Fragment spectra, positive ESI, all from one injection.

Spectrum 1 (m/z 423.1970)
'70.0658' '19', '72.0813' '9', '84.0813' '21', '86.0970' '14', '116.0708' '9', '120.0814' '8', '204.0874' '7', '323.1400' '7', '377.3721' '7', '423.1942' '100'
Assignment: Small ions: 120.0814 C8H10N+, 116.0708 C5H10NO2+, 86.0970 C5H12N+, 84.0813 C5H10N+, 72.0813 C4H10N+, 70.0658 C4H8N+. No confident formula. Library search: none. RT 197 s.

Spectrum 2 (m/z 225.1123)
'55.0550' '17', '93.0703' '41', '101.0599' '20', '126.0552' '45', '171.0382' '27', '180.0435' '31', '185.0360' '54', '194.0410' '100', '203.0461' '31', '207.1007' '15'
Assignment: Composition C12H17O4+; not identified further. This ion alone may not settle the call. Some main peaks are unassigned, so the spectrum may be mixed. RT 203 s.

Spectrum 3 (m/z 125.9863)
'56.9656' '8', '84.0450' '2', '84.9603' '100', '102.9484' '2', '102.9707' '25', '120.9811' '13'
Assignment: Likely calcium adduct ion: CaC3H4NO2+. RT 205 s.

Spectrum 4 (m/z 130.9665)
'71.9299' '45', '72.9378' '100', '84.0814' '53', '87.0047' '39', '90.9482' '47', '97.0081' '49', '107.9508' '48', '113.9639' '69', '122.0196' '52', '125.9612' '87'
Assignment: Likely inorganic or metal-containing ion. RT 197 s.

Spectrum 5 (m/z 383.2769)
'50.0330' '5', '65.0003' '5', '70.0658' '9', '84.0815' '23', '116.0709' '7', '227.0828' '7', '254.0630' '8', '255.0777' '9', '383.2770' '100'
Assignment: Small ions: 116.0709 C5H10NO2+, 84.0815 C5H10N+, 70.0658 C4H8N+. No confident formula. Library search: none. RT 207 s.

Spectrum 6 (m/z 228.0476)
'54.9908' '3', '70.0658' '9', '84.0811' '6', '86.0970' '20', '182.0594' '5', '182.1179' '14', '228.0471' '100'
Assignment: Small ions: 70.0658 C4H8N+. No confident formula. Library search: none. RT 194 s.

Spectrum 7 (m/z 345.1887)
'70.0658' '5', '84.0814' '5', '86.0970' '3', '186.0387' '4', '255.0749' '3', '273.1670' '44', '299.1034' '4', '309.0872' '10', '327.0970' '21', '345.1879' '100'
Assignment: Small ions: 86.0970 C5H12N+, 84.0814 C5H10N+, 70.0658 C4H8N+. No confident formula. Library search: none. RT 209 s.

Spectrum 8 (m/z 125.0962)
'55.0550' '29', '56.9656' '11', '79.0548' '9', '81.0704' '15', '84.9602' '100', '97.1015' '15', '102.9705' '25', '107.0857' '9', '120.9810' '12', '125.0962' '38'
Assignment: C8H13O+; most likely C8H12O as [M+H]+. No structure assigned. Some main peaks are unassigned, so the spectrum may be mixed. RT 194 s.

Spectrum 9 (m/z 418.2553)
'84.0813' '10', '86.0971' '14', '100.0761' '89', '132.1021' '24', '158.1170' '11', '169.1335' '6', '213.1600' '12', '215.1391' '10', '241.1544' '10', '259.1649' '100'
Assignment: Tentative composition C19H36N3O7+. RT 198 s.
Peak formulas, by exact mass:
84.0813 C5H10N+
86.0971 C5H12N+
100.0761 C5H10NO+
132.1021 C6H14NO2+
158.1170 C8H16NO2+
169.1335 C9H17N2O+
213.1600 C11H21N2O2+
215.1391 C10H19N2O3+
241.1544 C12H21N2O3+ (loss of C7H15NO4)
259.1649 C12H23N2O4+ (loss of C7H13NO3)

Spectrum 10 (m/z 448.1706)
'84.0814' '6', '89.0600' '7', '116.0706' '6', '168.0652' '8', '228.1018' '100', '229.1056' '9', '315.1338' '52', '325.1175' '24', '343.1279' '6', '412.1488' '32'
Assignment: Small ions: 116.0706 C5H10NO2+, 89.0600 C4H9O2+, 84.0814 C5H10N+. No confident formula. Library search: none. RT 205 s.

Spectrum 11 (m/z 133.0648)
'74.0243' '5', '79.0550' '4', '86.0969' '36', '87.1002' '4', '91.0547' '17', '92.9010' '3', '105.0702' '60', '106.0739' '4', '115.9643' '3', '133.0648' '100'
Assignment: Mass differences fit CO to 105.0702, C2H2O to 91.0547. Small ions: 105.0702 C8H9+, 91.0547 C7H7+, 86.0969 C5H12N+, 79.0550 C6H7+. No confident formula. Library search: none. RT 196 s.

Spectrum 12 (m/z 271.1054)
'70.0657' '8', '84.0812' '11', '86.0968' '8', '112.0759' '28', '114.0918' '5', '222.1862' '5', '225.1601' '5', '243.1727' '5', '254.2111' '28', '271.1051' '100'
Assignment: C13H16N2NaO3+; most likely C13H16N2O3 as [M+Na]+. No structure assigned. This ion alone may not settle the call. RT 193 s.
Peak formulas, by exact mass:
70.0657 C4H8N+
84.0812 C5H10N+ (loss of C8H6NNaO3)
86.0968 C5H12N+ (loss of C8H4NNaO3)
112.0759 C6H10NO+ (loss of C7H6NNaO2)
114.0918 C6H12NO+ (loss of C7H4NNaO2)
271.1051 precursor

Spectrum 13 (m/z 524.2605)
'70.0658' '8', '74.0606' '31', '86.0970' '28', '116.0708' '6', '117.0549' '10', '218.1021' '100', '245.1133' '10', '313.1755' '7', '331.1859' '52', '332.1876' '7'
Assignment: Small ions: 117.0549 C5H9O3+, 116.0708 C5H10NO2+, 86.0970 C5H12N+, 74.0606 C3H8NO+, 70.0658 C4H8N+. No confident formula. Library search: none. RT 201 s.

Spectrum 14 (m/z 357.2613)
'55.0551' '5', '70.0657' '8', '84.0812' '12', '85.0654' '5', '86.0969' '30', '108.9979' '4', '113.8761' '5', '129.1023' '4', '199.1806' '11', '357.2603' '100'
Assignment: Small ions: 129.1023 C6H13N2O+, 86.0969 C5H12N+, 85.0654 C5H9O+, 84.0812 C5H10N+, 70.0657 C4H8N+. No confident formula. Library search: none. RT 194 s.

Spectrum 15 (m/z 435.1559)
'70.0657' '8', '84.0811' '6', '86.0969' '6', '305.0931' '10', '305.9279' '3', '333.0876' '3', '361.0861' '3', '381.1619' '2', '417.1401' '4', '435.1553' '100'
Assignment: C19H28N2NaO6S+; most likely C19H28N2O6S as [M+Na]+. No structure assigned. RT 195 s.
Possible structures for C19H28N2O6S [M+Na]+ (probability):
17% CC(C)(CO)C(O)C(=O)NCCC(=O)NCCSC(=O)C(O)c1ccccc1 (in silico)
5% CC(C)(CO)C(O)C(=O)NCCC(=O)NCCSC(=O)Cc1ccc(O)cc1 (in silico)
78% none of these
Peak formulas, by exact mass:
70.0657 C4H8N+
84.0811 C5H10N+
86.0969 C5H12N+
305.0931 C13H18N2NaO3S+ (loss of C6H10O3)
333.0876 C14H18N2NaO4S+ (loss of C5H10O2)
381.1619 C19H27NO5S+•
435.1553 precursor

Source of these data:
Sample origin: Rattus norvegicus
MS platform: Q Exactive
Preparation in this study: Feces extracted in 50% methanol with bead homogenization, lyophilized, resuspended in 50% MeOH with sulfadimethoxine. Plasma extracted in 80% methanol. Vanquish UHPLC, Kinetex C18 column, Q Exactive, positive mode.
Study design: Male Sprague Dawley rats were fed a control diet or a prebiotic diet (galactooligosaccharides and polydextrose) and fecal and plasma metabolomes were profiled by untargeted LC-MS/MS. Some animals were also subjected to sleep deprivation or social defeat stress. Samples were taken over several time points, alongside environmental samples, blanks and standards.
Sample metadata: material: feces; strain: Sprague Dawley; extract: methanol-water methanol-water (1:1); treatment: control diet; latitude and longitude as deposited: 42.06 N, 87.67 W; method: C18 reverse phase, positive mode, Q Exactive; time: time point 1
Dataset: ONR Primary - Stool and Plasma
MassIVE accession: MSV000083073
